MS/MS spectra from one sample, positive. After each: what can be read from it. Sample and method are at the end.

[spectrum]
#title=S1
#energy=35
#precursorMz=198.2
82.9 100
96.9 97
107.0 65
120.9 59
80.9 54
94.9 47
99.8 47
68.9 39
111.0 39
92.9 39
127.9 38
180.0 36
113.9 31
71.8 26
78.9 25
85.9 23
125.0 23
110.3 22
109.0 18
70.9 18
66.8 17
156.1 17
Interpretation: Tentative composition C12H24NO+. The call may need more than this one scan. Elutes at 4644 s.

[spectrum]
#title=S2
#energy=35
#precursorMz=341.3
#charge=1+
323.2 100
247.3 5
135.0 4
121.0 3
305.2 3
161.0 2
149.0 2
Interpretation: Tentative composition C23H33O2+. The call may need more than this one scan. Elutes at 4650 s.

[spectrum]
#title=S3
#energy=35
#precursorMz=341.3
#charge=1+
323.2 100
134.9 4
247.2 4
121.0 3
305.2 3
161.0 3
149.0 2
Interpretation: Tentative composition C23H33O2+. The call may need more than this one scan. Elutes at 4748 s.

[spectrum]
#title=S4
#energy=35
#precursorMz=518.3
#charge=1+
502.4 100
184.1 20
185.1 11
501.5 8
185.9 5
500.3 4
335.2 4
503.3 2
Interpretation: Tentative composition C26H49NO7P+. The call may need more than this one scan. Elutes at 4663 s.

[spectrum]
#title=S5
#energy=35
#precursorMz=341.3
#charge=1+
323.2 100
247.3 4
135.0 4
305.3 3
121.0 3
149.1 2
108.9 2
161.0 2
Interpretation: Tentative composition C23H33O2+. The call may need more than this one scan. Elutes at 4617 s.

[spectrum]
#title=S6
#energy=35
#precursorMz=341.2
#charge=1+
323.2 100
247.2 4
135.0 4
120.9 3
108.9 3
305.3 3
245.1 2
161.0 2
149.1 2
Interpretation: Tentative composition C23H33O2+. The call may need more than this one scan. Elutes at 4711 s.

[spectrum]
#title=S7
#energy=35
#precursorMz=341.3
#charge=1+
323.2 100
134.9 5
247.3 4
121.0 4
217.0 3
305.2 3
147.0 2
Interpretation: Tentative composition C23H33O2+. The call may need more than this one scan. Elutes at 4723 s.

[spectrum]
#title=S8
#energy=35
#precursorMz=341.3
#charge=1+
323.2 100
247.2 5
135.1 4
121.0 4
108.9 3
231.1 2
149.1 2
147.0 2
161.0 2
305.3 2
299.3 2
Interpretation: Tentative composition C23H33O2+. The call may need more than this one scan. Elutes at 4682 s.

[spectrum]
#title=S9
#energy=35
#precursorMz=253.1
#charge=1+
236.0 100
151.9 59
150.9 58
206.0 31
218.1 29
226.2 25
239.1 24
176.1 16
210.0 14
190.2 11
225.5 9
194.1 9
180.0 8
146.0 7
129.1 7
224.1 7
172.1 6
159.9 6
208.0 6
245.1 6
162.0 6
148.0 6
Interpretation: Tentative composition C16H13O3+. The call may need more than this one scan. Elutes at 4674 s.

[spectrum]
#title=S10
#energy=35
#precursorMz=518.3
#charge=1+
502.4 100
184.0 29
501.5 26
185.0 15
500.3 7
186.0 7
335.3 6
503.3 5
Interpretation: Tentative composition C26H49NO7P+. The call may need more than this one scan. Elutes at 4666 s.

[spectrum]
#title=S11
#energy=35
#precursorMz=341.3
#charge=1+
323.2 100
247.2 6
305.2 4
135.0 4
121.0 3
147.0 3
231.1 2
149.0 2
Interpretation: Tentative composition C23H33O2+. The call may need more than this one scan. Elutes at 4587 s.

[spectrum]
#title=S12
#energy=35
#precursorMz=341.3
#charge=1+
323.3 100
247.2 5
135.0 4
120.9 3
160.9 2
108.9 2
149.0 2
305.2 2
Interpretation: Tentative composition C23H33O2+. The call may need more than this one scan. Elutes at 4646 s.

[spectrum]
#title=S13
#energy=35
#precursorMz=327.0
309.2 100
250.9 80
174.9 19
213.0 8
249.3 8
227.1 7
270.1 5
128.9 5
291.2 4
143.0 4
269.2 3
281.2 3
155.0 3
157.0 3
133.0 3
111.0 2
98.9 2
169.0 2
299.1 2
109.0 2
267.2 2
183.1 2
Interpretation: Tentative composition C9H19Cl3O4P+. The call may need more than this one scan. The spectrum may be mixed. Elutes at 4627 s.

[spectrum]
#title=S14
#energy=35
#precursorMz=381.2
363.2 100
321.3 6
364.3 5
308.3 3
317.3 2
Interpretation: Tentative composition C25H33O3+. The call may need more than this one scan. Confidence 0.72. Elutes at 4618 s.

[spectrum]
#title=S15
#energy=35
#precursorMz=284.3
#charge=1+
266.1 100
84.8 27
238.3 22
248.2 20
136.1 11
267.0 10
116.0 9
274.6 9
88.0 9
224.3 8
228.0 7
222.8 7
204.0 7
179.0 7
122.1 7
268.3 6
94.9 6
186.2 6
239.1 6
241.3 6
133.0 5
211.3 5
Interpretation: Tentative composition C19H42N+. The call may need more than this one scan. Elutes at 4723 s.

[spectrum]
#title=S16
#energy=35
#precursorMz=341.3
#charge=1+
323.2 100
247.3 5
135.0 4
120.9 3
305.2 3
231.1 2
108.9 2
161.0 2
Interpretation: Tentative composition C23H33O2+. The call may need more than this one scan. Confidence 0.79. Elutes at 4678 s.

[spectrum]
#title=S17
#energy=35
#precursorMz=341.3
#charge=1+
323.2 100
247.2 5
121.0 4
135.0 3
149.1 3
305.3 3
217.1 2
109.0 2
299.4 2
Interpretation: Tentative composition C23H33O2+. The call may need more than this one scan. Elutes at 4591 s.

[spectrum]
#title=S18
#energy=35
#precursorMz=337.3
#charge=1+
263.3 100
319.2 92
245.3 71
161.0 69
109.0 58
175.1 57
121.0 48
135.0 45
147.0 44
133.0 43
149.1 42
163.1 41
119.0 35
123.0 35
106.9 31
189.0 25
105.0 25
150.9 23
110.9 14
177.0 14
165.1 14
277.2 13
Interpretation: Tentative composition C21H37O3+. The call may need more than this one scan. Elutes at 4706 s.

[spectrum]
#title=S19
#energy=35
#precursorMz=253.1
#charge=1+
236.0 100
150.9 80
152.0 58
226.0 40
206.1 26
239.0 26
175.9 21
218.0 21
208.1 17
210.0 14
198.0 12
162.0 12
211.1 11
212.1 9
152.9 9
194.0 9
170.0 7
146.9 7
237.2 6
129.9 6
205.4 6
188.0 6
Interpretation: Tentative composition C16H13O3+. The call may need more than this one scan. Elutes at 4690 s.

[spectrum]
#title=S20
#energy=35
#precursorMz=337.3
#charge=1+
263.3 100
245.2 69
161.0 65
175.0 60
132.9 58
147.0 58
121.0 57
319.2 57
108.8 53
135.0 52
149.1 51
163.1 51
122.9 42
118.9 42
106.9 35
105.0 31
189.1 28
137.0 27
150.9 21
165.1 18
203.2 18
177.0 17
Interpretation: Tentative composition C21H37O3+. The call may need more than this one scan. Elutes at 4710 s.

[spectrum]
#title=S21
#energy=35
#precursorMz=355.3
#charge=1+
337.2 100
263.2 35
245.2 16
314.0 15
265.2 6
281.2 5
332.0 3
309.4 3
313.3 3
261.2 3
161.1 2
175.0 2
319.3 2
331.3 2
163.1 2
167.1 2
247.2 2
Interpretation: Tentative composition C21H39O4+. The call may need more than this one scan. Elutes at 4580 s.

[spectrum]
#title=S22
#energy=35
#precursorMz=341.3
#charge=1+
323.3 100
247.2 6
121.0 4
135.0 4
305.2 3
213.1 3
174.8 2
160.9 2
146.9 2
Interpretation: Tentative composition C23H33O2+. The call may need more than this one scan. Elutes at 4623 s.

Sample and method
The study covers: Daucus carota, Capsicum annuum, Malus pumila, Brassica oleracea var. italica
Acquired on: LTQ-FT (Thermo Fisher Scientific)
Run details: isolate: KDRI2022_SE62_KP008; organism: Capsicum annuum; tissue: fruit
Title: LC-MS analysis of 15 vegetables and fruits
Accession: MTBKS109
